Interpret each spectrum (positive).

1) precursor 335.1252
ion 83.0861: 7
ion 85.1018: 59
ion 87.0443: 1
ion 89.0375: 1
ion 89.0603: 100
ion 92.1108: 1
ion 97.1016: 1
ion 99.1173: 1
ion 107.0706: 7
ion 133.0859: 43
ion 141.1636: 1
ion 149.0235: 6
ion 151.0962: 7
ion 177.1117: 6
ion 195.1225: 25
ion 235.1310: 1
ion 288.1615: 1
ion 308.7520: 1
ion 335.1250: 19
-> Ion C19H20NaO4+, likely [M+Na]+ of C19H20O4; structure open. This ion alone may not settle the call. Observed at 89 s.
Annotated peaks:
83.0861 C6H11+
85.1018 C6H13+
107.0706 C4H11O3+
149.0235 C8H5O3+
335.1250 C19H20NaO4+ precursor

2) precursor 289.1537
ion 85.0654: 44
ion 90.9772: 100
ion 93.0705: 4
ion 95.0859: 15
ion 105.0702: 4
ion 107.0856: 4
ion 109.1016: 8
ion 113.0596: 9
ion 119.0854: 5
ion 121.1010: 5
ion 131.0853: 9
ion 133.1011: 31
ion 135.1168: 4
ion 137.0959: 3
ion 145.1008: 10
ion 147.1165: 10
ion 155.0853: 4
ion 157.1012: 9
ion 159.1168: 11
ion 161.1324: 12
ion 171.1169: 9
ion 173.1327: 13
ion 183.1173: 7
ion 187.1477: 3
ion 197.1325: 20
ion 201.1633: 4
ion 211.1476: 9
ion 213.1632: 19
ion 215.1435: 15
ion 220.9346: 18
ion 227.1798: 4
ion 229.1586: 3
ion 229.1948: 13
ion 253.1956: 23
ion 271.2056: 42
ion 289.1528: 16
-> Tentative composition C12H27NaO4P+. This spectrum alone may not be enough to confirm it. Much of the strong signal is not assigned to this ion. Observed at 86 s.

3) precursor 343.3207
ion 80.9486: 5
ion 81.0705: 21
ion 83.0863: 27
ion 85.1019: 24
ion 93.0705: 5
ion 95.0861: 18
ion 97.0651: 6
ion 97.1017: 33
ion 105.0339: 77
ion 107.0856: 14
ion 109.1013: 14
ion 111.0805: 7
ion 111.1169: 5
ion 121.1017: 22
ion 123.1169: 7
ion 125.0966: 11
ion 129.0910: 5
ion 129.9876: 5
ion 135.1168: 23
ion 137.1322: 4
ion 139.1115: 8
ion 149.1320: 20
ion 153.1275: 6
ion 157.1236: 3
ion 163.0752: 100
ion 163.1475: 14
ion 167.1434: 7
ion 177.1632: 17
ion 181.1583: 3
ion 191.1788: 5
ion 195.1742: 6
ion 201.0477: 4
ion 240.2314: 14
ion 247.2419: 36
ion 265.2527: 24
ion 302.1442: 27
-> Ion C21H43O3+, likely [M+H]+ of C21H42O3; structure open. Observed at 74 s.

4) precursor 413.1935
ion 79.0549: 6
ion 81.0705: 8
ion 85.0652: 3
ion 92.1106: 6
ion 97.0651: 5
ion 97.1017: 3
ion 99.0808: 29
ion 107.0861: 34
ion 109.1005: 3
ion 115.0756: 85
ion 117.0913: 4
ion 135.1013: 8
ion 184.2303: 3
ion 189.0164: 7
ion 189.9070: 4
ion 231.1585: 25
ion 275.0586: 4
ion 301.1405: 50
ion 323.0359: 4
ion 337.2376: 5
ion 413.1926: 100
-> Tentative composition C22H30NaO6+. This ion alone may not settle the call. Observed at 76 s.
Annotated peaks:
79.0549 C6H7+
81.0705 C6H9+
97.0651 C6H9O+
99.0808 C6H11O+
107.0861 C8H11+
115.0756 C6H11O2+
117.0913 C6H13O2+
135.1013 C6H15O3+
189.0164 C8H6NaO4+
413.1926 C22H30NaO6+ precursor

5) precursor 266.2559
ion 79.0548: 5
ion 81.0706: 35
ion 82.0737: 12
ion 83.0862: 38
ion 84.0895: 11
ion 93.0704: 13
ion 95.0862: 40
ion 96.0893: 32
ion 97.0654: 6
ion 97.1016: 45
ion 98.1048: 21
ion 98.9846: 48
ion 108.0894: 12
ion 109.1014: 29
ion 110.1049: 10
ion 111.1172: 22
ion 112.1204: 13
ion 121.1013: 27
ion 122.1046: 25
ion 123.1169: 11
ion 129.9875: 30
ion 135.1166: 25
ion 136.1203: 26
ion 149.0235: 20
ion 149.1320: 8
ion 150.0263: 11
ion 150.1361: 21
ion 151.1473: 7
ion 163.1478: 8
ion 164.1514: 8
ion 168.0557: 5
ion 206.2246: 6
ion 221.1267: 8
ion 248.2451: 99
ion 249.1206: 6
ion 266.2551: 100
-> Composition C18H33O+; not identified further. What was isolated is the M+1 isotope of that ion. Observed at 84 s.

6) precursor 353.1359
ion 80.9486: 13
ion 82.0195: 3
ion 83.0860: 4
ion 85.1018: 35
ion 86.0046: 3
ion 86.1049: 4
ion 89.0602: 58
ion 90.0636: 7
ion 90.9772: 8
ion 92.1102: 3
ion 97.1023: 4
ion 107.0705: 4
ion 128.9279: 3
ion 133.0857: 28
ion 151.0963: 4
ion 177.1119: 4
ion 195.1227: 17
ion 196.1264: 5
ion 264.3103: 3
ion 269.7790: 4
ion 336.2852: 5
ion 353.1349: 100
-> Small ions: 107.0705 C4H11O3+, 89.0602 C4H9O2+, 85.1018 C6H13+, 83.0860 C6H11+. Often a marker: 89.0602 (polyethylene glycol unit); isomers are possible. Observed at 73 s.

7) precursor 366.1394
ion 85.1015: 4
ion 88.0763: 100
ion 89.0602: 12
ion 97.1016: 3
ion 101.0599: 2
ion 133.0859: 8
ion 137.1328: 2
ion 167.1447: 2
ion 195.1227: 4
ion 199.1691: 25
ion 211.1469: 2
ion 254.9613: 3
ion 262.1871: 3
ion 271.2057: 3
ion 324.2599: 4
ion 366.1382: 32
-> Small ions: 89.0602 C4H9O2+, 88.0763 C4H10NO+. Observed at 71 s.

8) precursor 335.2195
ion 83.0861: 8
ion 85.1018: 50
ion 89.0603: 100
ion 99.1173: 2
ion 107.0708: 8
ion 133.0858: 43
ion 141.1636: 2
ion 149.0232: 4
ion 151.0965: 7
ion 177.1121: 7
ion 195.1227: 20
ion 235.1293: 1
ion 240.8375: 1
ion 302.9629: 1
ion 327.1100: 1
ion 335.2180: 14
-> Small ions: 107.0708 C4H11O3+, 89.0603 C4H9O2+, 85.1018 C6H13+, 83.0861 C6H11+. Often a marker: 89.0603 (polyethylene glycol unit); isomers are possible. Observed at 88 s.

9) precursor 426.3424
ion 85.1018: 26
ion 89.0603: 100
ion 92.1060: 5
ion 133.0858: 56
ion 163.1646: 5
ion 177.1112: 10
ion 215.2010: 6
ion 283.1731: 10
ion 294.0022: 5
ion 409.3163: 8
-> [M+NH4]+ of C21H44O7; best candidate, uncertain: CCCCCCCCCOCCOCCOCCOCCOCCOCCO. Likely class: Organooxygen compounds. Observed at 74 s.
Annotated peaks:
85.1018 C6H13+
89.0603 C4H9O2+
133.0858 C6H13O3+
215.2010 C13H27O2+
409.3163 C21H45O7+ (loss of NH3)
Chance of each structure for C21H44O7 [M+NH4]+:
CCCCCCCCCOCCOCCOCCOCCOCCOCCO: 65%
none of these: 35%

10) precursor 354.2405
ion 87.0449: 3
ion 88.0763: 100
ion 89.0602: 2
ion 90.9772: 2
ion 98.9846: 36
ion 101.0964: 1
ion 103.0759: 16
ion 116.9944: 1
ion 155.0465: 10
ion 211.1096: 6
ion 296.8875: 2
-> Tentative formulas, best first: C16H37NO5P+ (score 0.75, explains 79%). If C16H37NO5P+: peaks explained: 211.1096 C8H20O4P+, 155.0465 C4H12O4P+, 103.0759 C5H11O2+, 98.9846 H4O4P+, 88.0763 C4H10NO+. Observed at 88 s.

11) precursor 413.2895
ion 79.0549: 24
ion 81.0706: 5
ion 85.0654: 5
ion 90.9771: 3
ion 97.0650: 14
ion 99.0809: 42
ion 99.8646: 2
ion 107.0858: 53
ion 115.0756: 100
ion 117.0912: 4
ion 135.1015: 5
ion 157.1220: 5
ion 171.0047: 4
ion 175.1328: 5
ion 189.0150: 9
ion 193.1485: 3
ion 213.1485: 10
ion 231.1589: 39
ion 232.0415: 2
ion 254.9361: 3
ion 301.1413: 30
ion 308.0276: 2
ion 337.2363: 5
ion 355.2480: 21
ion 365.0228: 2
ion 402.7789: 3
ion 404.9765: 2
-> Tentative formulas, best first: C23H41O6+ (score 0.75, explains 52%). Top candidate: [M+H]+ of C23H40O6. If C23H41O6+: main product ions: 213.1485 C12H21O3+, 175.1328 C9H19O3+, 157.1220 C9H17O2+, 135.1015 C6H15O3+, 117.0912 C6H13O2+, 115.0756 C6H11O2+, 107.0858 C8H11+, 99.0809 C6H11O+, 97.0650 C6H9O+, 85.0654 C5H9O+, 81.0706 C6H9+, 79.0549 C6H7+. Observed at 80 s.

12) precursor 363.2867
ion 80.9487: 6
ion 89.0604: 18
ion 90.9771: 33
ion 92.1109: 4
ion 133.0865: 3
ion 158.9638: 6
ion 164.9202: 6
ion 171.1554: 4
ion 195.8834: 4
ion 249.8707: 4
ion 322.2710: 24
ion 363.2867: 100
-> Composition C21H40NaO3+; not identified further. This ion alone may not settle the call. Observed at 87 s.

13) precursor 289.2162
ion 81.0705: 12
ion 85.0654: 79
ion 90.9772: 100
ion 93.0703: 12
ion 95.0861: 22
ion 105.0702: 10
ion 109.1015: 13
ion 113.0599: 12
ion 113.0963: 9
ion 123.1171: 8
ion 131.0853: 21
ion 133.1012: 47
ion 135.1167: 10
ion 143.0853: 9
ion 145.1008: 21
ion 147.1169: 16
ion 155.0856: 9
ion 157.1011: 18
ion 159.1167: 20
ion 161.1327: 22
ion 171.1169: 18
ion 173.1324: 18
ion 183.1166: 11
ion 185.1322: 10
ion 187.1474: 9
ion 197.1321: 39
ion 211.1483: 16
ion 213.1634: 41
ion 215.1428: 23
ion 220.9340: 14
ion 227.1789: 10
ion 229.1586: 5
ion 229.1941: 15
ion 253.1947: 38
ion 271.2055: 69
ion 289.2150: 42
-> Composition C19H29O2+; not identified further. Observed at 83 s.
Annotated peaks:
81.0705 C6H9+
85.0654 C5H9O+
93.0703 C7H9+
95.0861 C7H11+
105.0702 C8H9+
109.1015 C8H13+
113.0599 C6H9O2+
113.0963 C7H13O+
123.1171 C9H15+
131.0853 C10H11+
133.1012 C10H13+
135.1167 C10H15+
143.0853 C11H11+
145.1008 C11H13+
147.1169 C11H15+
155.0856 C12H11+
157.1011 C12H13+
159.1167 C12H15+
161.1327 C12H17+
171.1169 C13H15+
173.1324 C13H17+
185.1322 C14H17+
211.1483 C16H19+ (loss of C3H10O2)
229.1586 C16H21O+ (loss of C3H8O)
289.2150 C19H29O2+ precursor
Chance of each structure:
Dehydroepiandrosterone, CC12CCC3C(CC=C4CC(O)CCC43C)C1CCC2=O as [M+H]+: 11%
CC12CC(O)C3C(CCC4CC(O)CCC43C)C1CCC2=O as [M+H-H2O]+: 8%
CC12CCC3C(CCC4C5OC5CCC34C)C1CCC2=O as [M+H]+: 5%
CC12CCC3C(CCC45OC4CCCC35C)C1CCC2=O as [M+H]+: 5%
6,17-Dihydroxyandrostan-3-one #, CC12CCC3C(CC(O)C4CC(=O)CCC43C)C1CCC2O as [M+H-H2O]+: 3%
none of these: 68%

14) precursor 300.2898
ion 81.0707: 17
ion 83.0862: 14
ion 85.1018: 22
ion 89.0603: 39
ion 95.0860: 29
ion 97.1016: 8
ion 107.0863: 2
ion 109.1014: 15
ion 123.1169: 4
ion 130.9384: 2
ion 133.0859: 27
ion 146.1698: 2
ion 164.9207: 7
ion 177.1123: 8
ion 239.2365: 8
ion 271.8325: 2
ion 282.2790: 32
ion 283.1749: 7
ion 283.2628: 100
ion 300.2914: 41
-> Composition C18H38NO2+; not identified further. Observed at 77 s.

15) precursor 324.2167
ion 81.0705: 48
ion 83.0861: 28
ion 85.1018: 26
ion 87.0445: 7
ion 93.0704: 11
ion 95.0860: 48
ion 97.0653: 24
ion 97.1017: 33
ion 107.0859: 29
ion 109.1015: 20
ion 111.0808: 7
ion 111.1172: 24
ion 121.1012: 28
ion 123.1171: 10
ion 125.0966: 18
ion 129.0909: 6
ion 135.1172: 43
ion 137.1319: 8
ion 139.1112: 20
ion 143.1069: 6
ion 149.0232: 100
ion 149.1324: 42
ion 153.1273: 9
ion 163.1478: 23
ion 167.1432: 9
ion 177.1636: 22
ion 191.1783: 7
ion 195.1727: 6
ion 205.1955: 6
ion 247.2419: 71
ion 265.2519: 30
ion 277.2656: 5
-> Ion C18H30NO4+, likely [M+NH4]+ of C18H26O4; structure open. Observed at 86 s.
Annotated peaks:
81.0705 C6H9+
83.0861 C6H11+
85.1018 C6H13+
87.0445 C4H7O2+
93.0704 C7H9+
95.0860 C7H11+
97.0653 C6H9O+
97.1017 C7H13+
107.0859 C8H11+
109.1015 C8H13+
111.0808 C7H11O+
111.1172 C8H15+
121.1012 C9H13+
123.1171 C9H15+
125.0966 C8H13O+
129.0909 C7H13O2+
135.1172 C10H15+
143.1069 C8H15O2+
149.0232 C8H5O3+
149.1324 C11H17+
153.1273 C10H17O+
163.1478 C12H19+
167.1432 C11H19O+
177.1636 C13H21+
205.1955 C15H25+
Chance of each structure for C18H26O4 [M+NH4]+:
1-O-butyl 2-O-hexyl benzene-1,2-dicarboxylate, CCCCCCOC(=O)c1ccccc1C(=O)OCCCC: 11%
none of these: 89%

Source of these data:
Species: Homo sapiens
Instrument: Exactive (Thermo Scientific)
Sample: extract: chloroform/methanol; treatment: untreated control; strain: HepG2; material: hepatoma cells
Title: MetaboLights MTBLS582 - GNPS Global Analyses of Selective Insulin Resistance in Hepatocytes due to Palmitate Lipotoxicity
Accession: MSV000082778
